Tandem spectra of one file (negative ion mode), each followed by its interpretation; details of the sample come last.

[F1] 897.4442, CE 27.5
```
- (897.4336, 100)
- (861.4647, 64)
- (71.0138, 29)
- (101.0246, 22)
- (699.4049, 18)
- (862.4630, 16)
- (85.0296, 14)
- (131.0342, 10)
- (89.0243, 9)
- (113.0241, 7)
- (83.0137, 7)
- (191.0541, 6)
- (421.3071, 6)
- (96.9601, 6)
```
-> Low-mass fragments fit 101.0246 C4H5O3-, 89.0243 C3H5O3-, 85.0296 C4H5O2-, 83.0137 C4H3O2-, 71.0138 C3H3O2-.

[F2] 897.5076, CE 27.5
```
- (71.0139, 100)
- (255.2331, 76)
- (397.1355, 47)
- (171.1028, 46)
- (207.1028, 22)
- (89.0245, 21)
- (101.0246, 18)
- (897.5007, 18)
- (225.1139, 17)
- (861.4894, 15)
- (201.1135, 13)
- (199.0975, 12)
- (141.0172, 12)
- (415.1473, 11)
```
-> C43H77O19-; most likely C43H78O19 as [M-H]-. No structure assigned. Estimated probability 0.80.
Assigned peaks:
  71.0139 C3H3O2-
  89.0245 C3H5O3-
  101.0246 C4H5O3-
  171.1028 C9H15O3-
  199.0975 C10H15O4-
  201.1135 C10H17O4-
  207.1028 C12H15O3-
  225.1139 C12H17O4-
  255.2331 C16H31O2-
  397.1355 C15H25O12-
  415.1473 C15H27O13-
  861.4894 C43H73O17- loss of 2 H2O
  897.5007 C43H77O19- (precursor)

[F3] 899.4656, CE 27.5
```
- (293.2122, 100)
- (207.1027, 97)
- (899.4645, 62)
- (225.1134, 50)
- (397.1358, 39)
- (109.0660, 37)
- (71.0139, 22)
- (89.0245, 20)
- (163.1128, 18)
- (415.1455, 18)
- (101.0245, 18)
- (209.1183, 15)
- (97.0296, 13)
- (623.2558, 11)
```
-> Ion formula probably C45H71O18-. Estimated probability 0.77.
Assigned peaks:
  71.0139 C3H3O2-
  89.0245 C3H5O3-
  97.0296 C5H5O2-
  101.0245 C4H5O3-
  109.0660 C7H9O-
  163.1128 C11H15O-
  207.1027 C12H15O3-
  209.1183 C12H17O3-
  225.1134 C12H17O4-
  293.2122 C18H29O3-
  397.1358 C15H25O12-
  415.1455 C15H27O13-
  623.2558 C27H43O16-
  899.4645 C45H71O18- (precursor)

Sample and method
Organism listed for the study: Ilex latifolia
Instrument: Q Exactive
Title: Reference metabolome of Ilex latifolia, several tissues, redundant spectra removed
